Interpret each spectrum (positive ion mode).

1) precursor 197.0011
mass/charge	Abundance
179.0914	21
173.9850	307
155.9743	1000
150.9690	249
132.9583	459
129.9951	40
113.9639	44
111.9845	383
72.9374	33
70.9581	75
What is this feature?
Likely inorganic or metal-containing ion. Observed at 0.6 min.

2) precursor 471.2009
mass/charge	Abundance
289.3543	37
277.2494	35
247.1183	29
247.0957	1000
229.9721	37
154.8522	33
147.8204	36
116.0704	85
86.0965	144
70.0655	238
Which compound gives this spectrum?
No confident match or formula. Observed at 0.7 min.

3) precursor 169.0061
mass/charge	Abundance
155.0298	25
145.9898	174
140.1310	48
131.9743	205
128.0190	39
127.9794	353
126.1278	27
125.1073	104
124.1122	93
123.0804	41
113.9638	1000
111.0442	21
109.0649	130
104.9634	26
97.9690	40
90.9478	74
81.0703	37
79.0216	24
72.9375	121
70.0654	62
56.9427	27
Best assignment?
Likely iron adduct ion: FeC5H9N2O+. Observed at 0.7 min.

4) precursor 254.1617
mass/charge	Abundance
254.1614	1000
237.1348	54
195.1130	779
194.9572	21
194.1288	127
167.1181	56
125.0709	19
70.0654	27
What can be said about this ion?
[M+H]+ of C11H19N5O2; a weak lead is Verpacamide A, NC(N)=NCCCC1NC(=O)C2CCCN2C1=O or something close to it. Likely class: Carboxylic acids and derivatives. Observed at 0.7 min.
Annotated peaks: m/z 254.1614 C11H20N5O2+ (precursor) | m/z 237.1348 C11H17N4O2+ (loss of NH3) | m/z 195.1130 C10H15N2O2+ (loss of CH5N3) | m/z 194.1288 C10H16N3O+ (loss of CH4N2O) | m/z 167.1181 C9H15N2O+ (loss of C2H5N3O)
Structure candidates for C11H19N5O2 [M+H]+, most likely first: Verpacamide A, NC(N)=NCCCC1NC(=O)C2CCCN2C1=O 60% | not listed 40%

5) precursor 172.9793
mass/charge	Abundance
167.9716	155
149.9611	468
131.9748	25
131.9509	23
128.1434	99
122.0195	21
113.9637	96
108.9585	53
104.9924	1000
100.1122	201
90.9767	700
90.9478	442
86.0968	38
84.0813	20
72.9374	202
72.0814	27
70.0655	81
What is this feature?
Unassigned. Observed at 0.6 min.

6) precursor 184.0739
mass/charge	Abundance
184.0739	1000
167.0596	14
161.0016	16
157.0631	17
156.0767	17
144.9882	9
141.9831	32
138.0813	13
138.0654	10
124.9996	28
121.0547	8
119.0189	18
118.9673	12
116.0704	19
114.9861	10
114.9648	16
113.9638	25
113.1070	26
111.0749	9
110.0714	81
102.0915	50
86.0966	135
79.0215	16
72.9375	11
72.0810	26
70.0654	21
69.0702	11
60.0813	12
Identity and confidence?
Ion formula C5H15NO4P+; adduct and structure open. A better scan would help confirm this. Observed at 0.7 min.
Annotated peaks: m/z 184.0739 C5H15NO4P+ (precursor) | m/z 157.0631 C4H14O4P+ (loss of HCN) | m/z 124.9996 C2H6O4P+ (loss of C3H9N) | m/z 102.0915 C5H12NO+ (loss of H3O3P) | m/z 86.0966 C5H12N+ (loss of H3PO4) | m/z 72.0810 C4H10N+ | m/z 70.0654 C4H8N+ | m/z 69.0702 C5H9+ | m/z 60.0813 C3H10N+

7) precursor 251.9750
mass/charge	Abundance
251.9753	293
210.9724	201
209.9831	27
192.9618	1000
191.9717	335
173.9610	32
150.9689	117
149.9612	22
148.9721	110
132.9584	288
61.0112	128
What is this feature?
Likely inorganic or metal-containing ion. Observed at 0.7 min.

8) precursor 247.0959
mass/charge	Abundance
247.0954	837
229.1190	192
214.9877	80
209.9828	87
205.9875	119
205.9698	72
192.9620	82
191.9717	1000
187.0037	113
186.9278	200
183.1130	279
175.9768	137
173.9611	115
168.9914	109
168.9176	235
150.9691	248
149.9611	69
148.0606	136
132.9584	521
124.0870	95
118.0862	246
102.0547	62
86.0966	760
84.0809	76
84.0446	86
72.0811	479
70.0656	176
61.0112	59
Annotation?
Unassigned. Observed at 0.7 min.

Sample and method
Species: Bacteroides ovatus
Acquired on: Q Exactive
Sample metadata: setting: anaerobic; medium: PBS 1x enriched with chemical compounds; method: reverse phase C18, positive mode, Q Exactive; time: 120 h; material: bacterial culture; extract: methanol-water 1:1
Study: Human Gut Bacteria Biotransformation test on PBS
